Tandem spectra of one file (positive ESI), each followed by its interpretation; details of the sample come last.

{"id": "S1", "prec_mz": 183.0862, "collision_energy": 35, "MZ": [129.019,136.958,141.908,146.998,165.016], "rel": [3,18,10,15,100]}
Likely siloxane background ion. This scan alone may not settle the call. Estimated probability 0.93. Observed at 1087 s.

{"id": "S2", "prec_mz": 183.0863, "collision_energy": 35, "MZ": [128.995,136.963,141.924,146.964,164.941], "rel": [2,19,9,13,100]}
Best ion formula, uncertain: C6H15O6+. This scan alone may not settle the call. Much of the strong signal is not assigned to this ion. Observed at 1116 s.

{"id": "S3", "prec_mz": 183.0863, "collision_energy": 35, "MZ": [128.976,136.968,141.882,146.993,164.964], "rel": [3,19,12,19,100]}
Best ion formula, uncertain: C6H15O6+. Much of the strong signal is not assigned to this ion. Observed at 1084 s.

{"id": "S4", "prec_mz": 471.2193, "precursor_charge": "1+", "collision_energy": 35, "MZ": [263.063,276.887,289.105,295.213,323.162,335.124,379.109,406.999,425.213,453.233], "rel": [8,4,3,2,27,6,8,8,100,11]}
Precursor loses CH2O2 to 425.213. Observed at 1073 s.

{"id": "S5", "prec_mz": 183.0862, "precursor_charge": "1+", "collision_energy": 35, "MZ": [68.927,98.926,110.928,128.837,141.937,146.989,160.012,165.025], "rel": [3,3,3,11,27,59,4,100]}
Best ion formula, uncertain: C6H15O6+. This scan alone may not settle the call. Much of the strong signal is not assigned to this ion. Observed at 1036 s.

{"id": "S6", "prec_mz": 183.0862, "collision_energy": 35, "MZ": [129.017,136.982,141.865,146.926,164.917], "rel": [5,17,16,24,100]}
Best ion formula, uncertain: C6H15O6+. Much of the strong signal is not assigned to this ion. The spectrum may be mixed. Observed at 1148 s.

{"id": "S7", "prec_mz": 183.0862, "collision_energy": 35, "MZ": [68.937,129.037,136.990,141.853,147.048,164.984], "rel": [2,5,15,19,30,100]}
Best ion formula, uncertain: C6H15O6+. Much of the strong signal is not assigned to this ion. Observed at 1175 s.

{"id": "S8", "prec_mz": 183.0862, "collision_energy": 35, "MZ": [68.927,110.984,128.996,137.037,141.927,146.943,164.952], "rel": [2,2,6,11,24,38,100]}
Best ion formula, uncertain: C6H15O6+. Much of the strong signal is not assigned to this ion. Observed at 1196 s.

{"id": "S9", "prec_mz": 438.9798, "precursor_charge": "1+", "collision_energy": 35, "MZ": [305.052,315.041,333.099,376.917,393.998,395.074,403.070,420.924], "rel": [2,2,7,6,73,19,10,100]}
Likely inorganic or metal-containing ion. This scan alone may not settle the call. Estimated probability 0.78. Observed at 1224 s.

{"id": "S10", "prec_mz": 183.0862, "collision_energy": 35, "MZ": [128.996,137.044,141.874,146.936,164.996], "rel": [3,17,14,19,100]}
Best ion formula, uncertain: C6H15O6+. Much of the strong signal is not assigned to this ion. Observed at 1142 s.

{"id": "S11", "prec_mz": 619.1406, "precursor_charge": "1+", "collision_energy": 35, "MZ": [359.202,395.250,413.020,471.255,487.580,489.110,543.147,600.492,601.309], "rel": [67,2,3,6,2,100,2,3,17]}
Ranked ion formulas (unconfirmed): C28H31N2O10S2+ 0.27. Observed at 1248 s.

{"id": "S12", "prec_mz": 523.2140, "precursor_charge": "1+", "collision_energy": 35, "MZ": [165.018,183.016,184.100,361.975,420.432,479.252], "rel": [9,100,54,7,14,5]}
Ranked ion formulas (unconfirmed): C21H35N2O13+ 0.22. Observed at 1169 s.

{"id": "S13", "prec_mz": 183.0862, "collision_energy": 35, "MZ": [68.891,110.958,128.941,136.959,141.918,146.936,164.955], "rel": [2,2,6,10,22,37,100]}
Best ion formula, uncertain: C6H15O6+. Much of the strong signal is not assigned to this ion. Observed at 1202 s.

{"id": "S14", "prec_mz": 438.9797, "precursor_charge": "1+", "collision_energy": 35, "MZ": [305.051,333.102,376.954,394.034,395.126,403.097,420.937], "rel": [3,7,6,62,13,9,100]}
Likely inorganic or metal-containing ion. This scan alone may not settle the call. Estimated probability 0.78. Observed at 1222 s.

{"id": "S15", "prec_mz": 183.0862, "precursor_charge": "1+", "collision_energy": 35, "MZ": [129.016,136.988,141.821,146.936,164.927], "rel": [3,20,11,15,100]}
Best ion formula, uncertain: C6H15O6+. This scan alone may not settle the call. Much of the strong signal is not assigned to this ion. Observed at 1119 s.

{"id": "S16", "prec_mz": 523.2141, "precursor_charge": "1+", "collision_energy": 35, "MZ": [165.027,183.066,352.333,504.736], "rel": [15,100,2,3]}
Ranked ion formulas (unconfirmed): C21H35N2O13+ 0.12. Observed at 1138 s.

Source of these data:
Listed for the study as a whole: Petroselinum crispum, blank sample
Mass spectrometer: LTQ-FT (Thermo Fisher Scientific)
This injection: treatment: cultivation shelf grown, 15N labeled; cultivar: Paramount; organism: Petroselinum crispum; tissue: shoot
Data set: LC-MS analysis of parsley
